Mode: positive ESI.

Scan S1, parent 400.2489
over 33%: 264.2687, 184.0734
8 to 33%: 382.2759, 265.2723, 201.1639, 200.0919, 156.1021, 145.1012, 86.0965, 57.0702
Fragments with one fitting formula: 156.1021 C8H14NO2+, 145.1012 C11H13+, 86.0965 C5H12N+, 57.0702 C4H9+. Tentative formulas, best first: C24H34NO4+ (79% of fragment height). tR 476 s.

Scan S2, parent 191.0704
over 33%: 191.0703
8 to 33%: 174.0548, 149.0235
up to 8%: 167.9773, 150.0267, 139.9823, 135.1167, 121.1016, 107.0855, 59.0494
Probably not a sample metabolite as such: calcium adduct ion, CaC5H15N2O3+. A better scan would help confirm this. tR 475 s.

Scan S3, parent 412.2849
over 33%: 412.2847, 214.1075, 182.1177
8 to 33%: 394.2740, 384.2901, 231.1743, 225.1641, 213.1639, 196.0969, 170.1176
Ion formula C26H38NO3+; adduct and structure open. tR 476 s.
Annotated peaks: m/z 170.1176 C9H16NO2+; m/z 182.1177 C10H16NO2+; m/z 196.0969 C10H14NO3+; m/z 213.1639 C16H21+; m/z 225.1641 C17H21+; m/z 231.1743 C16H23O+; m/z 384.2901 C25H38NO2+ (CO lost); m/z 394.2740 C26H36NO2+ (H2O lost); m/z 412.2847 C26H38NO3+ (precursor)

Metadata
Instrument: Q Exactive
Method: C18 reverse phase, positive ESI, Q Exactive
Run type: blank
Study: Chemical and Genetic Fungal Diversity
Tags: LCMS, ALTERNARIA
